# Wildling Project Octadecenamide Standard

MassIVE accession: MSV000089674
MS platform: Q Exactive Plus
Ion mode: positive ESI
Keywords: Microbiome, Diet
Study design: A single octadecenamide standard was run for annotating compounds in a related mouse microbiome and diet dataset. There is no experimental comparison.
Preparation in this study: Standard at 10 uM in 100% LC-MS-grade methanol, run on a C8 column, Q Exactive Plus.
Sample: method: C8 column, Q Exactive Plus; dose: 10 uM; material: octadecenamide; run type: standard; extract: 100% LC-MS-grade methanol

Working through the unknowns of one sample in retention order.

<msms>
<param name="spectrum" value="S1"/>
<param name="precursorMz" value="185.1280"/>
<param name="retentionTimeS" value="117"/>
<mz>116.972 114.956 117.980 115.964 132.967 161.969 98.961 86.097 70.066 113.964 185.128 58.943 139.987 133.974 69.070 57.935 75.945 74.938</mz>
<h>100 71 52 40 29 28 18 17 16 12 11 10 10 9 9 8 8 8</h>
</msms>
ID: Ion formula probably C9H17N2O2+. This spectrum alone may not be enough to confirm it. Some main peaks are unassigned, so the spectrum may be mixed.

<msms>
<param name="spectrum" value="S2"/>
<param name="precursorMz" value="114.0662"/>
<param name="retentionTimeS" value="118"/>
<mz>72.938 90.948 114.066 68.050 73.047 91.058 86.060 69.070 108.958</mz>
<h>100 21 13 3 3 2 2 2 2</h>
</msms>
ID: Ion formula probably C4H8N3O+. This spectrum alone may not be enough to confirm it. Some main peaks are unassigned, so the spectrum may be mixed.

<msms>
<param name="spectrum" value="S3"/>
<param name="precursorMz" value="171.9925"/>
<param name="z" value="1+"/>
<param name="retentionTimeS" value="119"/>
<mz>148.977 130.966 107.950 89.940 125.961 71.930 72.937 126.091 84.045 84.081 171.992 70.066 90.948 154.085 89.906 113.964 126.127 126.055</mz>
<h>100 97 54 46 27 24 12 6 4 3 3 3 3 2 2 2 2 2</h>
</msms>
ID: Reads as inorganic or metal-containing ion.

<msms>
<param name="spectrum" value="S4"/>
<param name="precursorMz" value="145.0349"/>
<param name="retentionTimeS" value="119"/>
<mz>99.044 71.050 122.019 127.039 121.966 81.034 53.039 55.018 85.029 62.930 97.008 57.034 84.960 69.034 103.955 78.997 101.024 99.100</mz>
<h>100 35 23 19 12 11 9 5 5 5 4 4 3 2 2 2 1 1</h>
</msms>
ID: No confident match or formula.

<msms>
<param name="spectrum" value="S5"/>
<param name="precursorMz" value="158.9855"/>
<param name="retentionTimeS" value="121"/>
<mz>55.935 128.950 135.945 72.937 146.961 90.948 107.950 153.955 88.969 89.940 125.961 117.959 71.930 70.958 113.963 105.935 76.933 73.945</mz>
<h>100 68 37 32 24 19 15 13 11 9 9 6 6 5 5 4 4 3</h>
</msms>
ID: Reads as inorganic or metal-containing ion.

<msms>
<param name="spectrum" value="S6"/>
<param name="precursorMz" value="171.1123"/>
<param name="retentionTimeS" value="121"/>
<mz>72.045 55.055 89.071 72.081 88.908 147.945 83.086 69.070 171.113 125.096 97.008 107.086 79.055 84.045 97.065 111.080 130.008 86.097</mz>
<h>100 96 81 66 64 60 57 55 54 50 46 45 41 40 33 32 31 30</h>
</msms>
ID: Ion formula probably C8H15N2O2+.
Peak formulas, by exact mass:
  171.113 = C8H15N2O2+ (precursor)
  111.080 = C7H11O+ loss of CH4N2O
  97.065 = C6H9O+ loss of C2H6N2O
  89.071 = C3H9N2O+ loss of C5H6O
  86.097 = C5H12N+ loss of C3H3NO2
  84.045 = C4H6NO+ loss of C4H9NO
  83.086 = C6H11+ loss of C2H4N2O2
  79.055 = C6H7+ loss of C2H8N2O2
  72.081 = C4H10N+ loss of C4H5NO2
  72.045 = C3H6NO+ loss of C5H9NO
  69.070 = C5H9+
  55.055 = C4H7+
Possible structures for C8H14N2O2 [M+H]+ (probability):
  2-methyl-5-propan-2-yl-2,5-dihydropyrazine-3,6-diol, CC1N=C(O)C(C(C)C)N=C1O 0.10
  other 0.90

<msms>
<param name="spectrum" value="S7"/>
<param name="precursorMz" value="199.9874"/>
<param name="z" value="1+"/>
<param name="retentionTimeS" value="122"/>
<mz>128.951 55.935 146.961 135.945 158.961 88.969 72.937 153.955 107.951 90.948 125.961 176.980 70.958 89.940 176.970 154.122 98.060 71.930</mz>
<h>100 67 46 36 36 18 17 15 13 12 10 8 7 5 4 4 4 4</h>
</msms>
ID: Reads as inorganic or metal-containing ion.

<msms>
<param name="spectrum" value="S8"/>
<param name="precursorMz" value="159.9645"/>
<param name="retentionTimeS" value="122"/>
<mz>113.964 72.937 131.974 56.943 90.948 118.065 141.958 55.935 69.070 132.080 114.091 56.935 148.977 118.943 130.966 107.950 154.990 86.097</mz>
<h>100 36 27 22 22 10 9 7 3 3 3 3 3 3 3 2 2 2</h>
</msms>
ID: Reads as inorganic or metal-containing ion.

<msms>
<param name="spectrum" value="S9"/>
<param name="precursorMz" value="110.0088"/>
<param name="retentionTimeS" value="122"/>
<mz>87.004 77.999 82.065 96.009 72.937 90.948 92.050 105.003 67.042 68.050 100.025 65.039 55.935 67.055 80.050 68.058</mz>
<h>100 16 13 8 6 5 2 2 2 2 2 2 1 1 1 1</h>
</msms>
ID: Reads as magnesium adduct ion (MgC3H4NO2+).

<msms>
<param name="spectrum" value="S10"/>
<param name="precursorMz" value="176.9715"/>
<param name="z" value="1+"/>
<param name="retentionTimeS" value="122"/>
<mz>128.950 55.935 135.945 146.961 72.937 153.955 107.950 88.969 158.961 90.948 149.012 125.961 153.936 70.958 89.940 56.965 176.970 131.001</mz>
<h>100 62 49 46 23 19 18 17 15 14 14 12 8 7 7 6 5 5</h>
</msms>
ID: Reads as inorganic or metal-containing ion.

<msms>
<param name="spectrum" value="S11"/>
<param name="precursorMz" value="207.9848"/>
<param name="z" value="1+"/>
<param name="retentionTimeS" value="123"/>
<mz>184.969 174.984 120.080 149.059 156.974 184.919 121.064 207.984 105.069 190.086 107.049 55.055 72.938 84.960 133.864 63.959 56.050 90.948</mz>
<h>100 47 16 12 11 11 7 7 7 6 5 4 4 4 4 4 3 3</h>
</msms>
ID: Reads as inorganic or metal-containing ion.

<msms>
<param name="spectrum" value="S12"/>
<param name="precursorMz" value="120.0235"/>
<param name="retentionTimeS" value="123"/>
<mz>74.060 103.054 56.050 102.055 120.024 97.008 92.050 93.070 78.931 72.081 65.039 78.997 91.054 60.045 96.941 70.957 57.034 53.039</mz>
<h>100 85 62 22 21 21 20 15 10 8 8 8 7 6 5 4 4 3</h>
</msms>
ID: Low-mass fragments fit 60.045 C2H6NO+, 56.050 C3H6N+.

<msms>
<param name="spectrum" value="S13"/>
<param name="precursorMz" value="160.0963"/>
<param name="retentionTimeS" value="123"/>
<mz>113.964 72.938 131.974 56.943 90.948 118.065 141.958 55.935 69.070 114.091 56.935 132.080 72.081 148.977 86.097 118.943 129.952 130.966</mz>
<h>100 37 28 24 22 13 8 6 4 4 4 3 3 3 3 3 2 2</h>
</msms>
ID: Ion formula probably C7H14NO3+. Some main peaks are unassigned, so the spectrum may be mixed.

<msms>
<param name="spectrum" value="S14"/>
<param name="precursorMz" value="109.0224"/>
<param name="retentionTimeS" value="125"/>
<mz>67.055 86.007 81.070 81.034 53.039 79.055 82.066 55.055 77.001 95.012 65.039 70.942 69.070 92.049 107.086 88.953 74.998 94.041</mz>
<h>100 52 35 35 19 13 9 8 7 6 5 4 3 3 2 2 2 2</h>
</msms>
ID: No annotation.

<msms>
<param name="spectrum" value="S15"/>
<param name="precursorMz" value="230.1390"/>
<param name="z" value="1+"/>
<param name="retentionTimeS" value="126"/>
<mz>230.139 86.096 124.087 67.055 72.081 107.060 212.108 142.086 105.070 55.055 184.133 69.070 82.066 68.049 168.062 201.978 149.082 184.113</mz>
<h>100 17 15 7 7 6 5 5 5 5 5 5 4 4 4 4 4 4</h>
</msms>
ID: Ion formula probably C11H20NO4+. This spectrum alone may not be enough to confirm it.
Peak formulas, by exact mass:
  230.139 = C11H20NO4+ (precursor)
  184.133 = C10H18NO2+ loss of CH2O2
  142.086 = C7H12NO2+ loss of C4H8O2
  105.070 = C8H9+
  86.096 = C5H12N+
  82.066 = C5H8N+
  72.081 = C4H10N+
  69.070 = C5H9+
  68.049 = C4H6N+
  67.055 = C5H7+
  55.055 = C4H7+
